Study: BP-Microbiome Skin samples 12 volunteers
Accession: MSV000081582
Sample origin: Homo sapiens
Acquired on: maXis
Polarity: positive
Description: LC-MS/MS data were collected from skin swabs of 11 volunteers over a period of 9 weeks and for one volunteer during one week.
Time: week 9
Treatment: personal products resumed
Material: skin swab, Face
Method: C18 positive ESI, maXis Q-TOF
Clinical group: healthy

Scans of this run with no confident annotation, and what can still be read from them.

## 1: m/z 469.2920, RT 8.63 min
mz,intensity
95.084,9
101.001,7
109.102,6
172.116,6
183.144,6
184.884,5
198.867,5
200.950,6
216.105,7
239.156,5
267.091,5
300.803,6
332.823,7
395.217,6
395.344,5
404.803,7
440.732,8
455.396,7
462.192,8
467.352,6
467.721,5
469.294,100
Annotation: Ion formula probably C27H42NaO5+. This ion alone may not settle the call.

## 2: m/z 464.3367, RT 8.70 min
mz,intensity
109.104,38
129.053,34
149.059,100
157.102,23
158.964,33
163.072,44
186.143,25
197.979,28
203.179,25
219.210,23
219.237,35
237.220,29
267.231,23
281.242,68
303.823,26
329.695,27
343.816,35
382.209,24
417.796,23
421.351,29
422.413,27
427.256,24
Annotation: Assigned ions: 149.059 C9H9O2+, 129.053 C6H9O3+. Ion formula probably C27H46NO5+. Some main peaks are unassigned, so the spectrum may be mixed.

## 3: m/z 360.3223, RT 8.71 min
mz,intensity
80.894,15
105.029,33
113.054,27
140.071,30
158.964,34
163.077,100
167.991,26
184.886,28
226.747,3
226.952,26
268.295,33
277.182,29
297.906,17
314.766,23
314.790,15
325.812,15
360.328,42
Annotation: Composition C22H43NNaO+; not identified further. This ion alone may not settle the call. Some main peaks are unassigned, so the spectrum may be mixed.

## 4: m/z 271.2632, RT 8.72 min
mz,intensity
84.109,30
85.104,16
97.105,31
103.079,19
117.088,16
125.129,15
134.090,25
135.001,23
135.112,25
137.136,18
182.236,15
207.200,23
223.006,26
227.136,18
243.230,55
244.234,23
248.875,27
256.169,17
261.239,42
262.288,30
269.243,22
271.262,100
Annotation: Ion formula probably C17H35O2+. Some main peaks are unassigned, so the spectrum may be mixed.

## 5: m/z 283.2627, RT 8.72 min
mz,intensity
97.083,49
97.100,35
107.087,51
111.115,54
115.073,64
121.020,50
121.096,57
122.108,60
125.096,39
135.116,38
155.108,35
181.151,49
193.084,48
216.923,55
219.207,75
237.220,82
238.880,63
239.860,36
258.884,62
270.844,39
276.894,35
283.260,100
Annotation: Neutral losses: C2H6O to 237.220. Low-mass fragments fit 155.108 C9H15O2+, 97.100 C7H13+.

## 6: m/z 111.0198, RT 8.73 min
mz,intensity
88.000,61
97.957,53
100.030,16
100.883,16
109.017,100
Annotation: Ion formula probably C2H8O3P+. A better scan would help confirm this. Some main peaks are unassigned, so the spectrum may be mixed.

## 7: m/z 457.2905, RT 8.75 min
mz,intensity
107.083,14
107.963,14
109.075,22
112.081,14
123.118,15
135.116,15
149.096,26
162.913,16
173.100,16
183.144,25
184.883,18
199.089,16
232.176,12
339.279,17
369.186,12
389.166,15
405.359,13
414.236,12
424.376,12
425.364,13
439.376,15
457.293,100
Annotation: Ion formula probably C26H42NaO5+. This ion alone may not settle the call. Some main peaks are unassigned, so the spectrum may be mixed.

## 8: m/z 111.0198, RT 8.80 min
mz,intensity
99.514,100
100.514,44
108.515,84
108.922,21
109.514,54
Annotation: Ion formula probably C2H8O3P+. A better scan would help confirm this. Some main peaks are unassigned, so the spectrum may be mixed.

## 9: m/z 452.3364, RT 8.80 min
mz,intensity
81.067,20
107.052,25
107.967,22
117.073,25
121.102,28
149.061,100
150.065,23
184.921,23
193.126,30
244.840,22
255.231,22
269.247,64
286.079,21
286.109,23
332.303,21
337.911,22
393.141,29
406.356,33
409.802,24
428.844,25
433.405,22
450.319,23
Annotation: Main product ions: 269.247 C17H33O2+, 149.061 C9H9O2+. Ion formula probably C26H46NO5+. Some main peaks are unassigned, so the spectrum may be mixed.

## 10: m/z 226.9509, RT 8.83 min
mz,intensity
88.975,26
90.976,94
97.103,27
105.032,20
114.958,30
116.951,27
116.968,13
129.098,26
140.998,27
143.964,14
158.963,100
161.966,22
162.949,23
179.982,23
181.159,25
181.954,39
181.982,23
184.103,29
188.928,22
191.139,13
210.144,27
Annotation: Likely inorganic or metal-containing ion. A better scan would help confirm this. Confidence 0.78.

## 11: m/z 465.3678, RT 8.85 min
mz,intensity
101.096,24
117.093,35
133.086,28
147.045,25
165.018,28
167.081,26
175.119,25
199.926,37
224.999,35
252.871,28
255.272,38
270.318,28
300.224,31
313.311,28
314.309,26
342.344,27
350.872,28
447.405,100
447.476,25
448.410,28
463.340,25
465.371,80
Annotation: No confident match or formula.

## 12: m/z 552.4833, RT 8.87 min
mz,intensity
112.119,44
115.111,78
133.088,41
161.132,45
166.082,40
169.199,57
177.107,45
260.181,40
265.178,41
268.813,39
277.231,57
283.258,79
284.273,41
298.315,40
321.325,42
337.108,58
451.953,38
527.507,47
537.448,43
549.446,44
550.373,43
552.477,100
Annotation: Ion formula probably C30H66NO7+. A better scan would help confirm this. Some main peaks are unassigned, so the spectrum may be mixed.

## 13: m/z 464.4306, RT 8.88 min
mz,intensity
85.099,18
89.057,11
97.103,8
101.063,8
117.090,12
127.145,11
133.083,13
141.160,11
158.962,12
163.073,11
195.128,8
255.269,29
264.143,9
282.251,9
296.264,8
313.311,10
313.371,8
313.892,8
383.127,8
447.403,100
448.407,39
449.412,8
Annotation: Likely formula C26H54O5 ([M+NH4]+, ion C26H58NO5+). A better scan would help confirm this. Confidence 0.70.
Possible structures for C26H54O5 [M+NH4]+ (probability): 24% 2-[2-[2-(2-octadecoxyethoxy)ethoxy]ethoxy]ethanol, CCCCCCCCCCCCCCCCCCOCCOCCOCCOCCO | 76% not listed

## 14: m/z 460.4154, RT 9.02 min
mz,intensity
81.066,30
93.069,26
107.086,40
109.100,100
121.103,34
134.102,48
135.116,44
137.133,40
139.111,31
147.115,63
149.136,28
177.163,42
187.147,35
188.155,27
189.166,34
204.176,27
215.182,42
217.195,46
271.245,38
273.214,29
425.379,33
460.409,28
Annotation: Ion formula probably C30H54NO2+.

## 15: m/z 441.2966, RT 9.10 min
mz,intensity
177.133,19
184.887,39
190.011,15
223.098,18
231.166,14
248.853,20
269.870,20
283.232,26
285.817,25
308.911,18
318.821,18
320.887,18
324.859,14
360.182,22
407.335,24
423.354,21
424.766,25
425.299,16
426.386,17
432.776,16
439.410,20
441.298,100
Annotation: Composition C26H42NaO4+; not identified further. This ion alone may not settle the call. Some main peaks are unassigned, so the spectrum may be mixed.

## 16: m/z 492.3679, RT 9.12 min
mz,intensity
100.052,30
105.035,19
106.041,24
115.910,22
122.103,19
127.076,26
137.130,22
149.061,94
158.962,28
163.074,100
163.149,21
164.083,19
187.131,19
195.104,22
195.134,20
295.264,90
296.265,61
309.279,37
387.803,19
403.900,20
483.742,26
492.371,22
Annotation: Main product ions: 309.279 C20H37O2+, 295.264 C19H35O2+, 163.149 C12H19+, 163.074 C10H11O2+, 127.076 C7H11O2+, 105.035 C7H5O+. Ion formula probably C29H50NO5+.

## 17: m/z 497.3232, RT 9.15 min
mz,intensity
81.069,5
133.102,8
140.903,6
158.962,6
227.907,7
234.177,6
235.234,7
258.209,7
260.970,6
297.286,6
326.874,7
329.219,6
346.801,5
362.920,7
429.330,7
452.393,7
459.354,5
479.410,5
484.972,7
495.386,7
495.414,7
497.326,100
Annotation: Ion formula probably C29H46NaO5+. This ion alone may not settle the call.

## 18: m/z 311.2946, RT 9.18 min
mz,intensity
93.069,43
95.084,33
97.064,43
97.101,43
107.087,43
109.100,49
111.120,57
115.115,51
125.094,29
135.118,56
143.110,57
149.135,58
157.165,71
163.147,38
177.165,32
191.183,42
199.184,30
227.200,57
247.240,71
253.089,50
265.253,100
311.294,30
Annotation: Likely formula C20H38O2 ([M+H]+, ion C20H39O2+).

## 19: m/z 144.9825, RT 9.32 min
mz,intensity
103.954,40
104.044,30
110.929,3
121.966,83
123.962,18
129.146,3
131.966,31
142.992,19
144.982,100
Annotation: Likely inorganic or metal-containing ion. Confidence 0.80.

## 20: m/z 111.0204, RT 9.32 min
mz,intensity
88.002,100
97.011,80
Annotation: Ion formula probably C2H8O3P+. A better scan would help confirm this.

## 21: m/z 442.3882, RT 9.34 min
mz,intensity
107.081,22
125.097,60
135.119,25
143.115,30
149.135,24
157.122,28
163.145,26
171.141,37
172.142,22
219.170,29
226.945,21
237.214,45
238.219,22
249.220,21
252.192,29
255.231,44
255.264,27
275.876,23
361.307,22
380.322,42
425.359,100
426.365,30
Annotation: Main product ions: 425.359 C26H49O4+, 125.097 C8H13O+. Ion formula probably C26H52NO4+. Some main peaks are unassigned, so the spectrum may be mixed.

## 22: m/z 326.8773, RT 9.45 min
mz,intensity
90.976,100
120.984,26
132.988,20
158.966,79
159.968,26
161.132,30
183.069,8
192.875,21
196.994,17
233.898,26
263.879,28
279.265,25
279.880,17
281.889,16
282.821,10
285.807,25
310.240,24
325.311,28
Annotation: Likely inorganic or metal-containing ion. A better scan would help confirm this. Confidence 0.78.
